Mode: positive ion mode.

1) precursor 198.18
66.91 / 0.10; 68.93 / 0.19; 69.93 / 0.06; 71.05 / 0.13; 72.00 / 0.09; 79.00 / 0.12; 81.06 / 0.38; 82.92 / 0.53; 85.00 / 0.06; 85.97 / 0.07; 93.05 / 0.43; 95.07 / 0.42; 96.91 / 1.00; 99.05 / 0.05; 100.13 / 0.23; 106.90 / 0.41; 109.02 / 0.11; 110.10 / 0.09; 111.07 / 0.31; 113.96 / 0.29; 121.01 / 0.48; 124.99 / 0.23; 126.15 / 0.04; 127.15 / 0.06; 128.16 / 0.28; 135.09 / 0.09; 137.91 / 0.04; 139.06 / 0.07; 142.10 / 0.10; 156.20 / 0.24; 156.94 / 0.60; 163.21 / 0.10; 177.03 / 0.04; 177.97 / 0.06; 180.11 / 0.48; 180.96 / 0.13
Tentative composition C12H24NO+. RT 24.3 min. Energy setting: 35.

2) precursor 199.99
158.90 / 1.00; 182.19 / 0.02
Likely inorganic or metal-containing ion. RT 24.3 min. Energy setting: 35.

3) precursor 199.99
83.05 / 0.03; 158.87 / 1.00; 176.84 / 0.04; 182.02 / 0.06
Likely inorganic or metal-containing ion. The spectrum may be mixed. RT 24.4 min. Energy setting: 35.

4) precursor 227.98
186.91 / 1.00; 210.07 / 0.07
Likely inorganic or metal-containing ion. RT 24.6 min. Energy setting: 35.

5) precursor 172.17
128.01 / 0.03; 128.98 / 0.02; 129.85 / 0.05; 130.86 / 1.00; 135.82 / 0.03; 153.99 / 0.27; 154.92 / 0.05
Tentative composition C10H22NO+. RT 24.6 min. Energy setting: 35.

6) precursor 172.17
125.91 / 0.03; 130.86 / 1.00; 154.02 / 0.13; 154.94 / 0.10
Tentative composition C10H22NO+. RT 24.6 min. Energy setting: 35.

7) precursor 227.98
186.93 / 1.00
Likely inorganic or metal-containing ion. RT 24.6 min. Energy setting: 35.

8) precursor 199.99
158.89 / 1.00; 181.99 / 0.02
Likely inorganic or metal-containing ion. RT 24.7 min. Energy setting: 35.

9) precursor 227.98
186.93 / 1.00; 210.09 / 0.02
Likely inorganic or metal-containing ion. RT 25.0 min. Energy setting: 35.

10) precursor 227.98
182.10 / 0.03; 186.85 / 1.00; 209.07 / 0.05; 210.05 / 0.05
Likely inorganic or metal-containing ion. RT 25.1 min. Energy setting: 35.

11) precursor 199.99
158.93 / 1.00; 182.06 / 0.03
Likely inorganic or metal-containing ion. RT 25.3 min. Energy setting: 35.

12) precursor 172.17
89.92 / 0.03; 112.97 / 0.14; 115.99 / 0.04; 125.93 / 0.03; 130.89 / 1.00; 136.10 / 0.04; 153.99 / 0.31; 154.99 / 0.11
Tentative composition C10H22NO+. RT 25.5 min. Energy setting: 35.

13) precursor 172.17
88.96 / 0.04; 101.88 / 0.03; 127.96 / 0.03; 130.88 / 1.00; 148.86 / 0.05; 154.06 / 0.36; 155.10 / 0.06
Tentative composition C10H22NO+. RT 25.5 min. Energy setting: 35.

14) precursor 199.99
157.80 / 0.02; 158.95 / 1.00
Likely inorganic or metal-containing ion. RT 25.7 min. Energy setting: 35.

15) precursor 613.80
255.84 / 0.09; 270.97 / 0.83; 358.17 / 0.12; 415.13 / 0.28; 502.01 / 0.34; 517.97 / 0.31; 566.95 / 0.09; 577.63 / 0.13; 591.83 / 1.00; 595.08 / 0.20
Likely inorganic or metal-containing ion. The spectrum may be mixed. RT 26.0 min. Energy setting: 35.

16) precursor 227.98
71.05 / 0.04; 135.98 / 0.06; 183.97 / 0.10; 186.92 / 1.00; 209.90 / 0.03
Likely inorganic or metal-containing ion. RT 26.1 min. Energy setting: 35.

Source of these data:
Acquired on: LTQ-FT (Thermo Fisher Scientific)
Run details: a blank or control run
Title: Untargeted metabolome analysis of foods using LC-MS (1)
